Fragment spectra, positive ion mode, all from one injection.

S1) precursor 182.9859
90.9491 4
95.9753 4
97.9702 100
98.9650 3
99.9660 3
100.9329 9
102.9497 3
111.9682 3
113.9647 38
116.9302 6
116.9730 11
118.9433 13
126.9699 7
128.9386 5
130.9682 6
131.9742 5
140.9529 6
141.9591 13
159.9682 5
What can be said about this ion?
Reads as inorganic or metal-containing ion. Confidence 0.80. Retention time: 745 s.

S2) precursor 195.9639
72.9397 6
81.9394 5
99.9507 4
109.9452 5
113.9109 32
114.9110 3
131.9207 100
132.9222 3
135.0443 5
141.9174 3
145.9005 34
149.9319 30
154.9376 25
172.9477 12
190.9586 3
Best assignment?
Reads as inorganic or metal-containing ion. Confidence 0.80. Retention time: 741 s.

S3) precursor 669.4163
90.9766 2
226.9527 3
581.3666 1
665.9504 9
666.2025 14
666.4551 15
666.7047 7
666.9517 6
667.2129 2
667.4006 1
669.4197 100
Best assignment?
Ion formula probably C34H62NaO11+. This ion alone may not settle the call. Retention time: 720 s.

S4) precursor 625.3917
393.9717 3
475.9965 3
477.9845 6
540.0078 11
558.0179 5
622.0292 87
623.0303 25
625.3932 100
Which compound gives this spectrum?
Composition C32H58NaO10+; not identified further. This ion alone may not settle the call. Much of the strong signal is not assigned to this ion. Retention time: 719 s.

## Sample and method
Species: Homo sapiens
Instrument: maXis
Preparation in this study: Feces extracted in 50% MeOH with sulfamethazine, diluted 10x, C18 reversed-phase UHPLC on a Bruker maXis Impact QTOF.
Method: C18 RP-UHPLC, Bruker maXis Impact
Clinical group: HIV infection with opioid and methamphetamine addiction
Extract: 50% methanol
Material: feces
Treatment: with buffer
Data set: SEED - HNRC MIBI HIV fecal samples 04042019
Tags: CMI, SEED, HIV, fecal, Human
